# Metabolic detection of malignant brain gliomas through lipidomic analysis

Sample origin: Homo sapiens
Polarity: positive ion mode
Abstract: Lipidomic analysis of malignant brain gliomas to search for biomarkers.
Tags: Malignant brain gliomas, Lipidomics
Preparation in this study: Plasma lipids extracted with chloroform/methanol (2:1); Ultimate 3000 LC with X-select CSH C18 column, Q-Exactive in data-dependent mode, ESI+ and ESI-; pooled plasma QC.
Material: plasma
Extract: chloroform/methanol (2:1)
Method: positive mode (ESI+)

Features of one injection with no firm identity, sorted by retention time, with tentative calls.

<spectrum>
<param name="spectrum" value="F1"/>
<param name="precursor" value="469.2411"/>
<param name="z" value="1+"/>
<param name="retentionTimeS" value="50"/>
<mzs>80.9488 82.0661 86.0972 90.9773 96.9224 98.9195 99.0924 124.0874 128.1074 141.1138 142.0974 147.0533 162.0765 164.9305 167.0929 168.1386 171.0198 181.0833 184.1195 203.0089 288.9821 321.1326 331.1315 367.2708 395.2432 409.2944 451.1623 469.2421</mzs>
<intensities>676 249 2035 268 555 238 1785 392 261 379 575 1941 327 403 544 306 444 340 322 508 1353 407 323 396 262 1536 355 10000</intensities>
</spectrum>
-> Neutral losses: C2H2O3 to 395.2432. By mass alone: 141.1138 C6H13N4+, 128.1074 C7H14NO+, 124.0874 C6H10N3+, 99.0924 C5H11N2+, 86.0972 C5H12N+, 82.0661 C5H8N+. Often a marker: 86.0972 (leucine or isoleucine immonium); isomers are possible.

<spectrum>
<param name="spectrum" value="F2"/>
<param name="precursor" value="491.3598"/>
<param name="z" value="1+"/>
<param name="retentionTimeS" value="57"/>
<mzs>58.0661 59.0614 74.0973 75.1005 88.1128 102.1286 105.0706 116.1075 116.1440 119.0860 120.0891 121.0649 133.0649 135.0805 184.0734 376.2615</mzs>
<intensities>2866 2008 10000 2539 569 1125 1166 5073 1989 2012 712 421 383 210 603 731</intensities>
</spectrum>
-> Candidate ion formulas, none certain: C27H47N4O4+ 0.22. By mass alone: 119.0860 C9H11+, 116.1440 C7H18N+, 116.1075 C6H14NO+, 105.0706 C8H9+, 102.1286 C6H16N+, 88.1128 C5H14N+, 74.0973 C4H12N+.

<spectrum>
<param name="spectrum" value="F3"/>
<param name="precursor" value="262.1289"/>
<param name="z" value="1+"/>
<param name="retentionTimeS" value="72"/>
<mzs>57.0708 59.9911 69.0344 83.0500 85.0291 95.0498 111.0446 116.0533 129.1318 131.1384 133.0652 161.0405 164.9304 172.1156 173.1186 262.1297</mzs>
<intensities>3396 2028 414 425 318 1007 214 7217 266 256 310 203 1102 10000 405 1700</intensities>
<annotation>"C4H9+" "CH2NS+" "C4H5O+ loss of C8H19NS2" "C5H7O+ loss of C7H17NS2" "" "C6H7O+ loss of C6H17NS2" "" "C5H10NS+ loss of C7H14OS" "" "" "" "" "" "C9H18NS+ loss of C3H6OS" "" "C12H24NOS2+ (precursor)"</annotation>
</spectrum>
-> Likely formula C12H23NOS2 ([M+H]+, ion C12H24NOS2+).
Possible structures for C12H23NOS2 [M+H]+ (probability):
CCCCN(CCCC)C(=S)SCC(C)=O (in silico), p=15%
CCCCN(CCCC)C(=S)SCC1CO1 (in silico), p=3%
none of these, p=82%

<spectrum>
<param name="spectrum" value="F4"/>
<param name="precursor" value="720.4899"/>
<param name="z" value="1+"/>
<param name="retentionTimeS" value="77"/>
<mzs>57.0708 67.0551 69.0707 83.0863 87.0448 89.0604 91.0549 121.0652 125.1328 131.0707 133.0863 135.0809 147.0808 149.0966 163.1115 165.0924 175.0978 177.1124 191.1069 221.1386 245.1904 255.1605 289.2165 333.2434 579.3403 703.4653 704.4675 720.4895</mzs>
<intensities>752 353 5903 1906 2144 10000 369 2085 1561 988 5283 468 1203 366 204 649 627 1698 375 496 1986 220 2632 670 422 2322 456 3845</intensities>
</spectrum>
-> Neutral losses: NH3 to 703.4653. By mass alone: 165.0924 C10H13O2+, 147.0808 C10H11O+, 133.0863 C6H13O3+, 131.0707 C6H11O3+, 125.1328 C9H17+, 121.0652 C8H9O+, 89.0604 C4H9O2+, 87.0448 C4H7O2+, 83.0863 C6H11+, 69.0707 C5H9+. Often a marker: 133.0863 (polyethylene glycol unit), 89.0604 (polyethylene glycol unit); isomers are possible.

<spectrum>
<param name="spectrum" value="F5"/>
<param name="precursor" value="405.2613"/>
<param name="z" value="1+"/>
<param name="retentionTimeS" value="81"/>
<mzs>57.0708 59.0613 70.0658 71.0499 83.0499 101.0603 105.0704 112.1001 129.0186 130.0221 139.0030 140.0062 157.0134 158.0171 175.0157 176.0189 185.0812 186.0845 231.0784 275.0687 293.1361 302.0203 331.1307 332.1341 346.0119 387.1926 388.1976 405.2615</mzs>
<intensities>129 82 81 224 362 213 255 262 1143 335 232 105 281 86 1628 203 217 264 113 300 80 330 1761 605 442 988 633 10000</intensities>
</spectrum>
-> Composition C22H38NaO5+; not identified further. Another ion of the same compound would help confirm this.

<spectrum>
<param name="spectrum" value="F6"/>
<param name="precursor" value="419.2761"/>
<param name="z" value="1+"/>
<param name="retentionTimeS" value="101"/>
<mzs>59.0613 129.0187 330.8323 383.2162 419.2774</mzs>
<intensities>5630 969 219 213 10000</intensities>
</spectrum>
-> Best ion formula, uncertain: C23H40NaO5+. Another ion of the same compound would help confirm this.

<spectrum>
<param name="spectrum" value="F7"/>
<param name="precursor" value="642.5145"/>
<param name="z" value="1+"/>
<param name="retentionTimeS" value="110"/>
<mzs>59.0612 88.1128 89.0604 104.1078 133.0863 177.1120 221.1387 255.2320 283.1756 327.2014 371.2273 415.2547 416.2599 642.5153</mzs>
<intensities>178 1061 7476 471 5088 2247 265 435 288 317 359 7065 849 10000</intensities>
<annotation>"" "" "C4H9O2+" "" "C6H13O3+" "" "" "" "" "" "" "C18H39O10+" "" "C33H72NO10+ (precursor)"</annotation>
</spectrum>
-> Likely formula C33H68O10 ([M+NH4]+, ion C33H72NO10+).
Possible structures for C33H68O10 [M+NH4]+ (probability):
CCCCCCCCCCCCCCCOCCOCCOCCOCCOCCOCCOCCOCCOCCO, p=46%
CCCCCCCCCCCCCC(C)OCCOCCOCCOCCOCCOCCOCCOCCOCCO (in silico), p=3%
none of these, p=51%

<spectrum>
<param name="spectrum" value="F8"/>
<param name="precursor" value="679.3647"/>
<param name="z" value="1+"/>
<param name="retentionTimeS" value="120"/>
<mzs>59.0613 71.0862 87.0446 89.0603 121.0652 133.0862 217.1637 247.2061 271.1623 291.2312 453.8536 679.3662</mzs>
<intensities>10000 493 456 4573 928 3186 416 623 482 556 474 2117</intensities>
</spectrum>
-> By mass alone: 121.0652 C8H9O+, 89.0603 C4H9O2+, 59.0613 C2H7N2+. Often a marker: 89.0603 (polyethylene glycol unit); isomers are possible.

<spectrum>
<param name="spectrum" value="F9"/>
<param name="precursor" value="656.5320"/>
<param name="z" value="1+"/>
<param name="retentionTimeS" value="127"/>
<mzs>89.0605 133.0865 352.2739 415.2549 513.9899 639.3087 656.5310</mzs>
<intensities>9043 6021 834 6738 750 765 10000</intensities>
<annotation>"" "" "" "C18H39O10+" "" "" "C34H74NO10+ (precursor)"</annotation>
</spectrum>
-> Likely formula C34H70O10 ([M+NH4]+, ion C34H74NO10+).
Possible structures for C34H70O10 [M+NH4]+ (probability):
CCCCCCCCCCCCCCCCOCCOCCOCCOCCOCCOCCOCCOCCOCCO, p=42%
none of these, p=58%

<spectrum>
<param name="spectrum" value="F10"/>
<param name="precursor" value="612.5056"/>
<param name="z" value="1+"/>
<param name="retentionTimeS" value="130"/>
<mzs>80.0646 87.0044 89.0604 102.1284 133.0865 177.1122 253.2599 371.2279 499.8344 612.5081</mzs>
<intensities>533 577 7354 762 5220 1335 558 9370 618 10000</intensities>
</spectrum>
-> Likely formula C32H66O9 ([M+NH4]+, ion C32H70NO9+).
Possible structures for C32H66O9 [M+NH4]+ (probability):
CCCCCCCCCCCCCCCCOCCOCCOCCOCCOCCOCCOCCOCCO, p=49%
CCCCCCCCCCCCCCC(C)OCCOCCOCCOCCOCCOCCOCCOCCO (in silico), p=3%
none of these, p=48%

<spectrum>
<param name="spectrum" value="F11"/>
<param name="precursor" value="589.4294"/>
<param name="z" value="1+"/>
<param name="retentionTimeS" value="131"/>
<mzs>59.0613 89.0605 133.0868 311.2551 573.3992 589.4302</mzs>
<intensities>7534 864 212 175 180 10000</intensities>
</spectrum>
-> Best ion formula, uncertain: C30H62NaO9+. Another ion of the same compound would help confirm this.

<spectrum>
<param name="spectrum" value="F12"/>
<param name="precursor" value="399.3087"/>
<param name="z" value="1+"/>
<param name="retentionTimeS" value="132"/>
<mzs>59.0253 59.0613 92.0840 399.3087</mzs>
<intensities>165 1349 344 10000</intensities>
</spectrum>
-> Composition C21H44NaO5+; not identified further. Another ion of the same compound would help confirm this.

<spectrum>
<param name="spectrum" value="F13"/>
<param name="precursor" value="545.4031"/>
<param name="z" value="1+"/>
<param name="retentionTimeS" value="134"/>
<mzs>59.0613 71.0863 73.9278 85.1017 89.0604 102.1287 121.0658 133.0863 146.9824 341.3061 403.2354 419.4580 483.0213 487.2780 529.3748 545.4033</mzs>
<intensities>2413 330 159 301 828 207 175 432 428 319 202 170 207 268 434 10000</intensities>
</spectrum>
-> Composition C28H58NaO8+; not identified further. Another ion of the same compound would help confirm this.

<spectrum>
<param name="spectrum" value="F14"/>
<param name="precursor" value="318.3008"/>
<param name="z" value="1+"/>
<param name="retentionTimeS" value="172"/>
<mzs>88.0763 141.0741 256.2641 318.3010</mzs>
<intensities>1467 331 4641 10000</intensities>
<annotation>"C4H10NO+" "" "C16H34NO+ loss of C2H6O2" "C18H40NO3+ (precursor)"</annotation>
</spectrum>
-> Likely formula C18H39NO3 ([M+H]+, ion C18H40NO3+). Likely class: Organonitrogen compounds.

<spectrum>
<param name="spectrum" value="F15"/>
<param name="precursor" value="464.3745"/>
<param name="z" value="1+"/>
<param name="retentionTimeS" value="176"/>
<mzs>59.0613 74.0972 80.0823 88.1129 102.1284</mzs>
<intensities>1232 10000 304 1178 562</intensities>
<annotation>"" "C4H12N+" "" "C5H14N+" "C6H16N+"</annotation>
</spectrum>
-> Best ion formula, uncertain: C28H50NO4+.

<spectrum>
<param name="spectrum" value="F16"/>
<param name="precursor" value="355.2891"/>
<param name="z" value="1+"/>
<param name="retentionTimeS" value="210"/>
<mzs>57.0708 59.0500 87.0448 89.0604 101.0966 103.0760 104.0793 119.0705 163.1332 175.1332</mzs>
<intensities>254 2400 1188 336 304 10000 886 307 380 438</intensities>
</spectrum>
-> Likely formula C17H36O6 ([M+NH4]+, ion C17H40NO6+). What was isolated is the M+1 isotope of that ion.

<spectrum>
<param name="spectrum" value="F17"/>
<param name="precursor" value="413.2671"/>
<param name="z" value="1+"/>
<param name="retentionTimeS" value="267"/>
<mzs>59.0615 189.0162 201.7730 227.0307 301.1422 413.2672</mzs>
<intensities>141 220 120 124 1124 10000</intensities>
<annotation>"" "C8H6NaO4+" "" "" "C16H22NaO4+ loss of C8H16" "C24H38NaO4+ (precursor)"</annotation>
</spectrum>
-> Tentatively Dioctyl Phthalate, CCCCCCCCOC(=O)c1ccccc1C(=O)OCCCCCCCC or a related isomer (C24H38O4, [M+Na]+). Likely class: Benzene and substituted derivatives.
Possible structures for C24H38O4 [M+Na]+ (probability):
Dioctyl Phthalate, CCCCCCCCOC(=O)c1ccccc1C(=O)OCCCCCCCC, p=48%
Diisooctyl phthalate, CC(C)CCCCCOC(=O)c1ccccc1C(=O)OCCCCCC(C)C, p=16%
CCCCCCC(C)OC(=O)c1ccccc1C(=O)OC(C)CCCCCC, p=6%
none of these, p=30%

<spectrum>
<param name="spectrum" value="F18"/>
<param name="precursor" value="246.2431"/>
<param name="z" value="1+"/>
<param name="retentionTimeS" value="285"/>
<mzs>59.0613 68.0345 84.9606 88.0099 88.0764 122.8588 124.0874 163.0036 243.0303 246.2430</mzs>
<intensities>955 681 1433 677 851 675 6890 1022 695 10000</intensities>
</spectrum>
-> Likely formula C14H28O2 ([M+NH4]+, ion C14H32NO2+).

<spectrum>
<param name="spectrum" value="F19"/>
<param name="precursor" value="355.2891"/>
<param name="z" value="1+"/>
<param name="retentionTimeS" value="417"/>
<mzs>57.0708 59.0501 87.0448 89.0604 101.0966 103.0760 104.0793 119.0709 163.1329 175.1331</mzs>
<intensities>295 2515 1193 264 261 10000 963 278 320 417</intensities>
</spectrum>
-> Likely formula C17H36O6 ([M+NH4]+, ion C17H40NO6+). What was isolated is the M+1 isotope of that ion.
